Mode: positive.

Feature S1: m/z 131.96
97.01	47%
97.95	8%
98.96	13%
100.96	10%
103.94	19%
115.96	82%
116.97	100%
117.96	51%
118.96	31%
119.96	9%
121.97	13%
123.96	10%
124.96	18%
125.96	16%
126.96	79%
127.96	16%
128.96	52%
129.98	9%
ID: Reads as inorganic or metal-containing ion. Estimated probability 0.80. Observed at 15.0 min.

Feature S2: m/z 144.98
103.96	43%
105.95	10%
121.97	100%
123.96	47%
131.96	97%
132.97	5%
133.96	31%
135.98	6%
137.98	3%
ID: Reads as inorganic or metal-containing ion. Estimated probability 0.80. Observed at 15.0 min.

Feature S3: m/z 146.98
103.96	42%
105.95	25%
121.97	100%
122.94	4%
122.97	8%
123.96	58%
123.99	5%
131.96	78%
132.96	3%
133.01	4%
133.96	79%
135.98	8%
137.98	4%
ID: Reads as inorganic or metal-containing ion. Estimated probability 0.80. Observed at 14.5 min.

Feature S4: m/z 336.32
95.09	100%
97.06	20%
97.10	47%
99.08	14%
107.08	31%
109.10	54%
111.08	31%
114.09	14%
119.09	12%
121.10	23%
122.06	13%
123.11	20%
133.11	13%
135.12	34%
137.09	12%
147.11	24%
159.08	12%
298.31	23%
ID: Tentatively the lipid FA 22:2 amide (C22H41NO, [M+H]+). This scan alone may not settle the call. Estimated probability 0.64. Observed at 14.7 min.

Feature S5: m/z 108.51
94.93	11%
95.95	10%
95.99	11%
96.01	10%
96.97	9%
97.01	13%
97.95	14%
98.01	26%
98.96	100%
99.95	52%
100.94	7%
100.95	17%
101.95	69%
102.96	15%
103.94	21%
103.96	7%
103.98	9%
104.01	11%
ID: Reads as inorganic or metal-containing ion. Estimated probability 0.80. Observed at 14.2 min.

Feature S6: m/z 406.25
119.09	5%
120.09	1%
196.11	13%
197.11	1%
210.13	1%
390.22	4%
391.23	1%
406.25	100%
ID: Likely diAMS, CC(C)(c1ccccc1)c1ccc(Nc2ccc(C(C)(C)c3ccccc3)cc2)cc1 (C30H31N, [M+H]+). Estimated probability 0.83. Observed at 14.5 min.
Chance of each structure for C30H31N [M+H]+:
diAMS, CC(C)(c1ccccc1)c1ccc(Nc2ccc(C(C)(C)c3ccccc3)cc2)cc1: 83%
none of these: 17%

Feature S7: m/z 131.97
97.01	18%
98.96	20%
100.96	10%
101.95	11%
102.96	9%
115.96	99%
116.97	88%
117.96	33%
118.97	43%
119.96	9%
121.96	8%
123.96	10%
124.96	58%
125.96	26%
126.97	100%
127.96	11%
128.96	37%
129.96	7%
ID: Reads as inorganic or metal-containing ion. Estimated probability 0.80. Observed at 14.2 min.

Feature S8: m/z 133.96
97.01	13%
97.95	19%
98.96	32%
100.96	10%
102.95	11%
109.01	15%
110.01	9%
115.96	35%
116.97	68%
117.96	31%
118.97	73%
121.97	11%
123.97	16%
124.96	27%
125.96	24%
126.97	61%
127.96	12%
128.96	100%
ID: Reads as inorganic or metal-containing ion. Estimated probability 0.80. Observed at 14.8 min.

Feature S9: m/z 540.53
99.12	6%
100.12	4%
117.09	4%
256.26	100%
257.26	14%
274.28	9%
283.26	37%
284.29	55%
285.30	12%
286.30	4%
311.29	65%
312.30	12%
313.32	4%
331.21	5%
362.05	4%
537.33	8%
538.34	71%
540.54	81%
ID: The ion is C34H70NO3+. This scan alone may not settle the call. Estimated probability 0.93. Observed at 14.6 min.

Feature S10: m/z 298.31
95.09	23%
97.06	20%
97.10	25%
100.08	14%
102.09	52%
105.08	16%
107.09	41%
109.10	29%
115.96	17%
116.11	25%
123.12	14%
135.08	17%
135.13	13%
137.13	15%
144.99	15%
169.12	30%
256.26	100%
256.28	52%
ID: Tentative composition C19H40NO+. This scan alone may not settle the call. Observed at 14.7 min.

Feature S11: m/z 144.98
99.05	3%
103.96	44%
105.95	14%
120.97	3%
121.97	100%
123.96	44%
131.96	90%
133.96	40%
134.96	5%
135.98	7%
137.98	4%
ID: Reads as inorganic or metal-containing ion. Estimated probability 0.80. Observed at 14.6 min.

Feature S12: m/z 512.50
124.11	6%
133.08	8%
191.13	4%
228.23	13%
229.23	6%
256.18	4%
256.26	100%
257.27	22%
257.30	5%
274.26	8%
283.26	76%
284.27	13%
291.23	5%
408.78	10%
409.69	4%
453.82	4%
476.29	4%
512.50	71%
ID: The ion is C32H66NO3+. This scan alone may not settle the call. Estimated probability 0.92. Observed at 14.3 min.

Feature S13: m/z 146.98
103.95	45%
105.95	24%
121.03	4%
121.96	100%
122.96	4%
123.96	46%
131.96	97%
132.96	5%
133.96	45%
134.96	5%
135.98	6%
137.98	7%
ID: Reads as inorganic or metal-containing ion. Estimated probability 0.80. Observed at 14.6 min.

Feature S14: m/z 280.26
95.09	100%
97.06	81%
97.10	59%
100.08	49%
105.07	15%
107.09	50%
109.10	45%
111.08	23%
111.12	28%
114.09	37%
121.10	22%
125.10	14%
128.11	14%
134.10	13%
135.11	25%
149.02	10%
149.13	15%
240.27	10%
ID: Tentative composition C18H34NO+. Estimated probability 0.85. Observed at 14.3 min.

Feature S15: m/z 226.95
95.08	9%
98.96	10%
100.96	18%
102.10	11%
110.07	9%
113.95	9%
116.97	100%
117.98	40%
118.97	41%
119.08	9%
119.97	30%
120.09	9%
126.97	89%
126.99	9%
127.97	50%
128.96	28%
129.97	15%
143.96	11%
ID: Reads as inorganic or metal-containing ion. Estimated probability 0.80. Observed at 15.0 min.

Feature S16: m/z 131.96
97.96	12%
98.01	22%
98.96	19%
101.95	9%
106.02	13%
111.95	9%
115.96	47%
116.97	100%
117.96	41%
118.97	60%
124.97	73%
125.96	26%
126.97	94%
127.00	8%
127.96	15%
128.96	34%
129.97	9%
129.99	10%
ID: Reads as inorganic or metal-containing ion. Estimated probability 0.80. Observed at 14.7 min.

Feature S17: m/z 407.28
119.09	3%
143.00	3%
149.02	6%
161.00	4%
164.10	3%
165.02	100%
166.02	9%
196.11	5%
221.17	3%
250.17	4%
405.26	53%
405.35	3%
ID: Tentative composition C24H39O5+. Estimated probability 0.50. Observed at 14.4 min.

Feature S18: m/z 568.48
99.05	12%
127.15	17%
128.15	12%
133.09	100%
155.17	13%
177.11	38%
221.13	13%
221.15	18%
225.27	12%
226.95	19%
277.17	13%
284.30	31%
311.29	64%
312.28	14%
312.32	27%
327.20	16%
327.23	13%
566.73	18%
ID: Tentative composition C30H66NO8+. Observed at 14.9 min.

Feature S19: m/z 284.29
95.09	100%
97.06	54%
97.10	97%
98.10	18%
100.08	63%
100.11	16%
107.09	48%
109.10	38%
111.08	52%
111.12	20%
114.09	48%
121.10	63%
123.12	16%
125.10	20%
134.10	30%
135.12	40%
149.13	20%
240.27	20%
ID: Tentative composition C18H38NO+. Estimated probability 0.70. Observed at 14.3 min.

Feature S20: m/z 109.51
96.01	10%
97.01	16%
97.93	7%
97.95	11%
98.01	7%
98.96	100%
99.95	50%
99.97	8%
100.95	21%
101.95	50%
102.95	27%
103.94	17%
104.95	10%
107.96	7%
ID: Reads as inorganic or metal-containing ion. Estimated probability 0.80. Observed at 14.1 min.

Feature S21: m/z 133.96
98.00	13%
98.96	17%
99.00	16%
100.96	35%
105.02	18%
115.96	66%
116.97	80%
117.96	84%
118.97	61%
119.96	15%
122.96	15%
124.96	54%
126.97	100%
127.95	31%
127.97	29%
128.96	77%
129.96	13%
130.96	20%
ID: Reads as inorganic or metal-containing ion. Estimated probability 0.80. Observed at 14.2 min.

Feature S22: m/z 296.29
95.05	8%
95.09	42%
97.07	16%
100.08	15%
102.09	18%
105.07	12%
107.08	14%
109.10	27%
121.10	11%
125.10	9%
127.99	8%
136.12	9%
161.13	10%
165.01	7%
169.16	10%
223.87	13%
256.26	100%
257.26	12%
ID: Tentative composition C19H38NO+. This scan alone may not settle the call. Estimated probability 0.77. Observed at 14.1 min.

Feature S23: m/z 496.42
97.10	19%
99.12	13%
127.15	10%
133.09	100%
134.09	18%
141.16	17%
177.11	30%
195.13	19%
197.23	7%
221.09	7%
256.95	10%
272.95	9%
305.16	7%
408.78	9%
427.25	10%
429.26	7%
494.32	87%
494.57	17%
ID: Tentative composition C26H58NO7+. Observed at 14.0 min.

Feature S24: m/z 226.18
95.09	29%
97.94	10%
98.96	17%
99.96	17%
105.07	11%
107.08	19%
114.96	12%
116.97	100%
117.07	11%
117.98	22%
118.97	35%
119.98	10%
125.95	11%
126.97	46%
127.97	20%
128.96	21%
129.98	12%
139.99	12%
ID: Tentative composition C13H24NO2+. This scan alone may not settle the call. Observed at 14.3 min.

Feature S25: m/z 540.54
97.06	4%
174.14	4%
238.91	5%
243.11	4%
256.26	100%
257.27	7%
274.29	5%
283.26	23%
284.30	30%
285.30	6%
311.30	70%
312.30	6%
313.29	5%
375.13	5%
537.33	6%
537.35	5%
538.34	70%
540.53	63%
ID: Tentative composition C34H70NO3+. This scan alone may not settle the call. Estimated probability 0.87. Observed at 14.6 min.

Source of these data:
Instrument: compact
Method: LC-MS/MS, Bruker compact
Run type: blank
Data set: 20200304 WT laeA P.solitum extracts
Keywords: fungi, laeA
